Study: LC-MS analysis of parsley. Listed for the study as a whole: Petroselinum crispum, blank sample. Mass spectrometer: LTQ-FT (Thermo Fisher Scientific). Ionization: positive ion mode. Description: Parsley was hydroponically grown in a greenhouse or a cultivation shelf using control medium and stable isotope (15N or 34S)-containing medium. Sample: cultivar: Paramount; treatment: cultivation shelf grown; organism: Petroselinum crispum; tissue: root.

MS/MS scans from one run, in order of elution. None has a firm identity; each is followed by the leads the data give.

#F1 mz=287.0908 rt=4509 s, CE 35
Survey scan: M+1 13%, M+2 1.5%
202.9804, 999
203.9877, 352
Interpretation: Ion formula probably C16H15O5+. This scan alone may not settle the call. Some main peaks are unassigned, so the spectrum may be mixed.

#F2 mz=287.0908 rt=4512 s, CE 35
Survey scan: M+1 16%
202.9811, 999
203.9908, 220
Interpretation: Ion formula probably C16H15O5+. This scan alone may not settle the call. Some main peaks are unassigned, so the spectrum may be mixed.

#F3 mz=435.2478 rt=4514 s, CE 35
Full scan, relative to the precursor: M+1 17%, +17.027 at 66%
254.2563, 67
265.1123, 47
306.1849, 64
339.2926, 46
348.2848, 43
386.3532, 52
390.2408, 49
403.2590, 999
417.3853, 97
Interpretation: Tentative formulas, best first: C23H35N2O6+ 0.10.

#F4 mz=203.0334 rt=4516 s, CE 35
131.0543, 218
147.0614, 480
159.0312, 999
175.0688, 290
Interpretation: Ion formula probably C11H7O4+. Possibly formed in the source. Some main peaks are unassigned, so the spectrum may be mixed.

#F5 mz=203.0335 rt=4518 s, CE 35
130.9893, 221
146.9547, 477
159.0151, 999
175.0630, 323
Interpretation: Ion formula probably C11H7O4+. Possibly formed in the source. Some main peaks are unassigned, so the spectrum may be mixed.

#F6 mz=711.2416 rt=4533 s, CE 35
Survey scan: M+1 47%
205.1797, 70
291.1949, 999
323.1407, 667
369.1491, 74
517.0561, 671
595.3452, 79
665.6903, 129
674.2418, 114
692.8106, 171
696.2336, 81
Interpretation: Tentative formulas, best first: C26H44N2NaO19+ 0.51. Top candidate: [M+Na]+ of C26H44N2O19. Assuming C26H44N2NaO19+: fragment formulas: 291.1949 C18H27O3+, 205.1797 C11H25O3+.

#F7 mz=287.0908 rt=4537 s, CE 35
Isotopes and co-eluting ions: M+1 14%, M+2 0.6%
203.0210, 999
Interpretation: Ion formula probably C16H15O5+. This scan alone may not settle the call. Some main peaks are unassigned, so the spectrum may be mixed.

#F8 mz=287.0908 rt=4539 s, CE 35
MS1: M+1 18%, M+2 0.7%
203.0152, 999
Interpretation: Ion formula probably C16H15O5+. This scan alone may not settle the call. Some main peaks are unassigned, so the spectrum may be mixed.

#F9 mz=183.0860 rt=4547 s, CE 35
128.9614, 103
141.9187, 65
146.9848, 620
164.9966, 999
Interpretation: Reads as inorganic or metal-containing ion. This scan alone may not settle the call. Confidence 0.78.

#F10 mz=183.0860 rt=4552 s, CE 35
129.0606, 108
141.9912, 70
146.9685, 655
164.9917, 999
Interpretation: Reads as inorganic or metal-containing ion. This scan alone may not settle the call. Confidence 0.78.

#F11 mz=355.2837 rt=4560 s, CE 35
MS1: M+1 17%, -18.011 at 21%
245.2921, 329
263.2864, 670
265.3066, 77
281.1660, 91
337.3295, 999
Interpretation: Ion formula probably C21H39O4+. This scan alone may not settle the call. Some main peaks are unassigned, so the spectrum may be mixed.

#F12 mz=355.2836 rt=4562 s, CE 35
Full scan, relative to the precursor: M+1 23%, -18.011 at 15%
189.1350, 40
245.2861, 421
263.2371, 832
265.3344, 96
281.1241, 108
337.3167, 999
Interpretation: Ion formula probably C21H39O4+.

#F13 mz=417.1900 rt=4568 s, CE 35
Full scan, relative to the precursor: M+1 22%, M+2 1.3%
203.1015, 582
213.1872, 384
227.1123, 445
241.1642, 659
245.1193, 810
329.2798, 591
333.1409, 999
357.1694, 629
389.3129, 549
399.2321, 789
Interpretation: Precursor loses C2H4O2 to 357.1694.

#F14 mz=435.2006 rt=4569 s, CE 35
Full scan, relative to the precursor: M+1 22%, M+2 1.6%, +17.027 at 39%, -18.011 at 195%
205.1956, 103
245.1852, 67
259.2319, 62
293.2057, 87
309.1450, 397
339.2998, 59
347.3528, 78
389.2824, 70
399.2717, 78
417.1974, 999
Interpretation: Ion formula probably C23H31O8+. This spectrum alone may not be enough to confirm it. Some main peaks are unassigned, so the spectrum may be mixed.

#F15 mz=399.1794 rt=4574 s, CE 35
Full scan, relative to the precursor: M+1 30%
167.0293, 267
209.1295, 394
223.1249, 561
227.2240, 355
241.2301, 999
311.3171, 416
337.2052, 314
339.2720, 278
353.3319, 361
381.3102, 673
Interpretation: Unassigned.

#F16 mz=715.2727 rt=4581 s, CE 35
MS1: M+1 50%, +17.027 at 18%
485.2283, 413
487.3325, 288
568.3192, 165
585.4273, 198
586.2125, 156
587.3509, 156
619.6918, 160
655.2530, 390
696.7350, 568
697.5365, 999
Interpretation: Ion formula probably C38H44NaO12+. Some main peaks are unassigned, so the spectrum may be mixed.

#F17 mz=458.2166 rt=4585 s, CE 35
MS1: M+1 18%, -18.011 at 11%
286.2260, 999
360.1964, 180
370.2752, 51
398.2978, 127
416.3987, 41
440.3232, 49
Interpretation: Tentative formulas, best first: C17H36N3O9S+ 0.28.

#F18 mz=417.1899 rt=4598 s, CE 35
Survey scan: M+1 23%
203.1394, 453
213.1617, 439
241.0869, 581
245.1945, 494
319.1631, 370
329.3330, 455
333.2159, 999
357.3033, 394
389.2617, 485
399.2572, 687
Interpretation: Unknown.

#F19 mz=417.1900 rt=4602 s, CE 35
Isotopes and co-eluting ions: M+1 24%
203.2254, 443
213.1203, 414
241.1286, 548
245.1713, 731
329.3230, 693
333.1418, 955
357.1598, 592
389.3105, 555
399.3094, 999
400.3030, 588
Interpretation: No confident match or formula.

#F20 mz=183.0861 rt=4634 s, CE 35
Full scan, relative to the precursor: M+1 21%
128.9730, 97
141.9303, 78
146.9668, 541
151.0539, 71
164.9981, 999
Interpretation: Reads as inorganic or metal-containing ion. This scan alone may not settle the call. Confidence 0.78.

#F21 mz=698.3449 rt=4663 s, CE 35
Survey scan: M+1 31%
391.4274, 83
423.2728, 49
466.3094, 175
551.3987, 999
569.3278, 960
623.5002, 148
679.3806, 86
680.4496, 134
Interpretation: Tentative formulas, best first: C38H53NO9P+ 0.11.

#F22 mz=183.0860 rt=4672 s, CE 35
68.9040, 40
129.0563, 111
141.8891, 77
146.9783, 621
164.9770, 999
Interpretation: Ion formula probably C6H15O6+. This scan alone may not settle the call. Some main peaks are unassigned, so the spectrum may be mixed.

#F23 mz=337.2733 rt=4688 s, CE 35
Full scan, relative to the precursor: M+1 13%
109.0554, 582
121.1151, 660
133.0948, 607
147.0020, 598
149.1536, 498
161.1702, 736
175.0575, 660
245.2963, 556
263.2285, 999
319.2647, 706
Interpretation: Ion formula probably C21H37O3+. Some main peaks are unassigned, so the spectrum may be mixed.

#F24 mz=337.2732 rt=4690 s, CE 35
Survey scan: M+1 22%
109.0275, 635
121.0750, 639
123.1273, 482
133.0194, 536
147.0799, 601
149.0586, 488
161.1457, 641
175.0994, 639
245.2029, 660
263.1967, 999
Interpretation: Ion formula probably C21H37O3+. This scan alone may not settle the call. Some main peaks are unassigned, so the spectrum may be mixed.

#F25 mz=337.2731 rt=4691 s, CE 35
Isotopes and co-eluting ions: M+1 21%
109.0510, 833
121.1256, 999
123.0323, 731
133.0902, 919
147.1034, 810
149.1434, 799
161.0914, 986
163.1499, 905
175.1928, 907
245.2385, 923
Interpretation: Ion formula probably C21H37O3+. This scan alone may not settle the call. Some main peaks are unassigned, so the spectrum may be mixed.

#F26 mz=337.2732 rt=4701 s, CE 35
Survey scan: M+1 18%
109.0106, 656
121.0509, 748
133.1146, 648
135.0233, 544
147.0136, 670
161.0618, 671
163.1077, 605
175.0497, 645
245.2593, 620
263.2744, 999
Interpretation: Ion formula probably C21H37O3+. Some main peaks are unassigned, so the spectrum may be mixed.

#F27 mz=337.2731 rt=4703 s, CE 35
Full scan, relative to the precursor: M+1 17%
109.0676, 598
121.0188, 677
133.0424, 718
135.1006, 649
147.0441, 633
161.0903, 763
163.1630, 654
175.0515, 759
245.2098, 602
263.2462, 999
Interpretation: Unknown.

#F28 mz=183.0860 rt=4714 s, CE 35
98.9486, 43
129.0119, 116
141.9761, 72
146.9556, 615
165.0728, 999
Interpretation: Ion formula probably C6H15O6+.

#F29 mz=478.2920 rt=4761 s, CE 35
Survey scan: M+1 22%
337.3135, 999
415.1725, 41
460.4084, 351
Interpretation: Ion formula probably C23H45NO7P+. This scan alone may not settle the call.

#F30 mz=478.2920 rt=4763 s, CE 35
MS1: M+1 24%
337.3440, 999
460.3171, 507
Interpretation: Ion formula probably C23H45NO7P+. This scan alone may not settle the call. Some main peaks are unassigned, so the spectrum may be mixed.
